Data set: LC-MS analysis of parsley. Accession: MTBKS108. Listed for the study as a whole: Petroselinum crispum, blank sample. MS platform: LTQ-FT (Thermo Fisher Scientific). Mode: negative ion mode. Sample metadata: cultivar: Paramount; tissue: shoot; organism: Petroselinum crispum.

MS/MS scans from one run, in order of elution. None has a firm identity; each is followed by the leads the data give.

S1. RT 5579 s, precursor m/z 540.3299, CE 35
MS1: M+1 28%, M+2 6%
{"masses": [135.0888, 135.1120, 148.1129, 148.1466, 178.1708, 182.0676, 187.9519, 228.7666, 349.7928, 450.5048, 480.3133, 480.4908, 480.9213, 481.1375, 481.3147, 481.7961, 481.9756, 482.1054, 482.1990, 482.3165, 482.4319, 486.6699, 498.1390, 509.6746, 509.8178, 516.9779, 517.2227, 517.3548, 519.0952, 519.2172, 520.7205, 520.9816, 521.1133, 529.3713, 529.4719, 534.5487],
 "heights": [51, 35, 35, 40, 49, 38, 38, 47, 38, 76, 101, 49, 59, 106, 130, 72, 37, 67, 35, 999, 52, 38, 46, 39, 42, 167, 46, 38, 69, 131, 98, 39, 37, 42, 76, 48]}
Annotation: Ion formula probably C25H51NO9P-. Some main peaks are unassigned, so the spectrum may be mixed.

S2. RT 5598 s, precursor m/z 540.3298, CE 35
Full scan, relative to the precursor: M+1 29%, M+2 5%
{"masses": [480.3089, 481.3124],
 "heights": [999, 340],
 "ion": ["C23H47NO7P- (loss of C2H4O2)", ""]}
Annotation: Ion formula probably C25H51NO9P-. Estimated probability 0.70.

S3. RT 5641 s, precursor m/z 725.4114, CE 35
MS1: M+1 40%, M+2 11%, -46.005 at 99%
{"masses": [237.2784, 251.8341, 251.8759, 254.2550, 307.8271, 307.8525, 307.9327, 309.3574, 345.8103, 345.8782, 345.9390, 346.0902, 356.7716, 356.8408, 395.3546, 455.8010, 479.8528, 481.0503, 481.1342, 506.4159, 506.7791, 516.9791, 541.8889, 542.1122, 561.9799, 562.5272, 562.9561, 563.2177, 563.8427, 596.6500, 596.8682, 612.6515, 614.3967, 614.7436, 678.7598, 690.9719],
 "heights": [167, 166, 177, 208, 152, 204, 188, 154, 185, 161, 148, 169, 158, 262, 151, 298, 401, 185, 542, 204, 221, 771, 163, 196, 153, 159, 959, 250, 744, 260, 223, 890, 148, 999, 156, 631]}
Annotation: Ion formula probably C38H61O13-. Some main peaks are unassigned, so the spectrum may be mixed.

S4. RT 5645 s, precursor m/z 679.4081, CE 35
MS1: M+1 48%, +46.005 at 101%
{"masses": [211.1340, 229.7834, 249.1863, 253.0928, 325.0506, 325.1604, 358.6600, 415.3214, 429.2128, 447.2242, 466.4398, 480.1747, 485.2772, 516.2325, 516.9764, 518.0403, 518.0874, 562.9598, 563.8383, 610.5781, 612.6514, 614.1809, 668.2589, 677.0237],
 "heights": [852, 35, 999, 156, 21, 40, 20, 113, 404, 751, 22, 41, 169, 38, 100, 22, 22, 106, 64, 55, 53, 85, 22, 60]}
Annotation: Formula candidates: C37H59O11- 0.32.

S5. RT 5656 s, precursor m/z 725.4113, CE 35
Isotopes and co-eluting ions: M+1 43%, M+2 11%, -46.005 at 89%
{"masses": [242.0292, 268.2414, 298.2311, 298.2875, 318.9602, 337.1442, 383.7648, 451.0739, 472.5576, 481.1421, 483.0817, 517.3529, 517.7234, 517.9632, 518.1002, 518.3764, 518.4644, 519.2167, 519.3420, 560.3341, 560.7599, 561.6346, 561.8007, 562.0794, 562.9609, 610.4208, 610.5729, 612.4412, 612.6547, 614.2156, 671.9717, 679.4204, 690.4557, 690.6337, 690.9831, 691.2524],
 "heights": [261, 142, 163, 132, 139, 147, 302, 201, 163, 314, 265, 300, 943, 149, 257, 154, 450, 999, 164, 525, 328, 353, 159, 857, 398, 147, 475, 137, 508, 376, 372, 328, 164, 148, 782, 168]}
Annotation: Ion formula probably C38H61O13-. Some main peaks are unassigned, so the spectrum may be mixed.

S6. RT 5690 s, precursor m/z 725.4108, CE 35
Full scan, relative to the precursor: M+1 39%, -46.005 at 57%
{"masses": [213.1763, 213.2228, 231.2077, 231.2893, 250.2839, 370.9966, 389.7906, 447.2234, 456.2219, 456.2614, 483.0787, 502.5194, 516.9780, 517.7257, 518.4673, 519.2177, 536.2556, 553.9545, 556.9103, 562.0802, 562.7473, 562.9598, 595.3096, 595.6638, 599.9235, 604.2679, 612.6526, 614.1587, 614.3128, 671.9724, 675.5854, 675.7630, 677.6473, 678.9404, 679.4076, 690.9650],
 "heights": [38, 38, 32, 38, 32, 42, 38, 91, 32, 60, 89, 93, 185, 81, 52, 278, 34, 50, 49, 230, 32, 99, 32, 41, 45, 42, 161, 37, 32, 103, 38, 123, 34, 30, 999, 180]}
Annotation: Ion formula probably C38H61O13-. Some main peaks are unassigned, so the spectrum may be mixed.

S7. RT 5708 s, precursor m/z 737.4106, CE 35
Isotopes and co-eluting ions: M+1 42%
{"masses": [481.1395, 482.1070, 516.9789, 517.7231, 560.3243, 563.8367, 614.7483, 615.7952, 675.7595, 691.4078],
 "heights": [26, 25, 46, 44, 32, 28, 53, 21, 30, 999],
 "ion": ["", "", "", "", "", "", "", "", "", "C38H59O11- (loss of CH2O2)"]}
Annotation: Ion formula probably C39H61O13-. Estimated probability 0.64.

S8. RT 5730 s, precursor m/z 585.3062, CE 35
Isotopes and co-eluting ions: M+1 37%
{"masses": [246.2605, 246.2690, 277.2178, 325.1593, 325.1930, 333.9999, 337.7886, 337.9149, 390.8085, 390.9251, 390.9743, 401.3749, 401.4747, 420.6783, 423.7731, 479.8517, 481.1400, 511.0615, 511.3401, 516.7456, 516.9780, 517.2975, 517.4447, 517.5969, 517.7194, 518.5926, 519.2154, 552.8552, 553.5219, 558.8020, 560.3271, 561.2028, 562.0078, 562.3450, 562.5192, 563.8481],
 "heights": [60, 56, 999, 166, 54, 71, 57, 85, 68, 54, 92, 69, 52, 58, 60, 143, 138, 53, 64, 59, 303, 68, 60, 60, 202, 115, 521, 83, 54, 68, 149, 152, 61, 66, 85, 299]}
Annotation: Ion formula probably C33H45O9-. Some main peaks are unassigned, so the spectrum may be mixed.

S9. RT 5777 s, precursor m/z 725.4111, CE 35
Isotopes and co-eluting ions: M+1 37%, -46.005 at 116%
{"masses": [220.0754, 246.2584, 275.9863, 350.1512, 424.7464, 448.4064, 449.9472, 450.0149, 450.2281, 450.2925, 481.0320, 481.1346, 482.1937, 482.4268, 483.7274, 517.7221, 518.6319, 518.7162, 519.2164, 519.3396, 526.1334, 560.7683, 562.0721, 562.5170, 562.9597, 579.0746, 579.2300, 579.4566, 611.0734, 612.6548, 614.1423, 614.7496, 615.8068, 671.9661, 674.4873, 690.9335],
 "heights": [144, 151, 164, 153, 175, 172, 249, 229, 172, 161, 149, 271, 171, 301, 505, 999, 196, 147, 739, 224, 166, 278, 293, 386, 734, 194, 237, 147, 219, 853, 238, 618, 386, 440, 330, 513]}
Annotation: Ion formula probably C38H61O13-. Some main peaks are unassigned, so the spectrum may be mixed.

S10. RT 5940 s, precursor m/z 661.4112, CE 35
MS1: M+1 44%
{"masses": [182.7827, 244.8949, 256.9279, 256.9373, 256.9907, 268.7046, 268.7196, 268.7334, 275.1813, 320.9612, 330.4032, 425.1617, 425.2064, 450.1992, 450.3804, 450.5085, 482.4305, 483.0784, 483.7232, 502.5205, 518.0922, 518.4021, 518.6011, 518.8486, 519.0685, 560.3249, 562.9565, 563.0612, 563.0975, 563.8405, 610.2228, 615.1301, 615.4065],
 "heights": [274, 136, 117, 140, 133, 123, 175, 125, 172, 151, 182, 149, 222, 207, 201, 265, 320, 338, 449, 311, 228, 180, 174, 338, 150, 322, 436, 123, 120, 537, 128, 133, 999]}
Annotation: Ion formula probably C41H57O7-. Some main peaks are unassigned, so the spectrum may be mixed.

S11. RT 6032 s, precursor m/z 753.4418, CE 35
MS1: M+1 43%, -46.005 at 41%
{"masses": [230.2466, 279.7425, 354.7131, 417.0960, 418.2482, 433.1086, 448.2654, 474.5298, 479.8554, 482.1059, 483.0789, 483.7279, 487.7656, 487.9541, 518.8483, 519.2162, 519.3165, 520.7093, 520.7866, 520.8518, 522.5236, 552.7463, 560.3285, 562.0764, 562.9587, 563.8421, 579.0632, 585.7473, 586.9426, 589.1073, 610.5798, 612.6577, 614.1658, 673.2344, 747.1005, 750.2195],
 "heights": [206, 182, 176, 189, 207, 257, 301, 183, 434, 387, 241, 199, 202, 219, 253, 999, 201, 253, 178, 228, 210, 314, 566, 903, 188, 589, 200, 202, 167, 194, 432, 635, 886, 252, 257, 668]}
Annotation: Ion formula probably C40H65O13-. A better scan would help confirm this. Some main peaks are unassigned, so the spectrum may be mixed.

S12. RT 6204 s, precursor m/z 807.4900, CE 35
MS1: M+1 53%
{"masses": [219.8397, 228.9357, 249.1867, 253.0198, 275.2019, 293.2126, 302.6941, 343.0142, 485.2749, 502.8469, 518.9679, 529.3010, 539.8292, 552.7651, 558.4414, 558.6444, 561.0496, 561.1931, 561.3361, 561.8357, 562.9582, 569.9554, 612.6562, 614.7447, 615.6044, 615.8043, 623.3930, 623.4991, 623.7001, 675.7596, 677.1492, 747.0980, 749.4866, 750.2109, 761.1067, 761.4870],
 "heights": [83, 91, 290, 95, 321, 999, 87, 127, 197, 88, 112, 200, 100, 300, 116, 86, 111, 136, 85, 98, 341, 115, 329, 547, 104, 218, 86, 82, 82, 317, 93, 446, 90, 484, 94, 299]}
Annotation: Ion formula probably C44H71O13-. Some main peaks are unassigned, so the spectrum may be mixed.

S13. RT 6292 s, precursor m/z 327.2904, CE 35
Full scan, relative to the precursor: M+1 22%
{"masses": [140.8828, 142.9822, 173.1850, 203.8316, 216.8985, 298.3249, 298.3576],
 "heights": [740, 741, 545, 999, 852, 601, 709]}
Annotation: The ion is C20H39O3-. Some main peaks are unassigned, so the spectrum may be mixed.

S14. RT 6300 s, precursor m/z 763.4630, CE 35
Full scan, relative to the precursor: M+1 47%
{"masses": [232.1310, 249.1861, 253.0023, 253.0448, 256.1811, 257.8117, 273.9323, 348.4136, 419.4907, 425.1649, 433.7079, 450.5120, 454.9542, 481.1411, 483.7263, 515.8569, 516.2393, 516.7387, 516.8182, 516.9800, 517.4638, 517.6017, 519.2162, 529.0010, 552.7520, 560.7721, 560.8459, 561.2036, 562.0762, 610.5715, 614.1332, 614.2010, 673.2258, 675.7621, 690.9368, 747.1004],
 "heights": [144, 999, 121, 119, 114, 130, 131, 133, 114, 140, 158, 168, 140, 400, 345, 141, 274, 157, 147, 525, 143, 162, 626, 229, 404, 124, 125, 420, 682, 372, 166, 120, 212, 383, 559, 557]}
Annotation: Ion formula probably C42H67O12-. Some main peaks are unassigned, so the spectrum may be mixed.

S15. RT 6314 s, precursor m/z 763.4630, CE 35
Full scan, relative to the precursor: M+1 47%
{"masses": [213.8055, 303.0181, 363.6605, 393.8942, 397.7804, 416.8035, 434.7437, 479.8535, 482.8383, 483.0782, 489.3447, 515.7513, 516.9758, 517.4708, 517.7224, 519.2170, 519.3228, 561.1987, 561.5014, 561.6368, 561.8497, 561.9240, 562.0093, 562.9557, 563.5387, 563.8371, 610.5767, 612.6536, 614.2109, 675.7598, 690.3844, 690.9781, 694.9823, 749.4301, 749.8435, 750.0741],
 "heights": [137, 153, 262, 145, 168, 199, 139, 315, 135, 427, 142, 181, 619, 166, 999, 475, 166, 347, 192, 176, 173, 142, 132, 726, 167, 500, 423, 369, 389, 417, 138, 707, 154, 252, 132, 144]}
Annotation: Ion formula probably C42H67O12-. Some main peaks are unassigned, so the spectrum may be mixed.
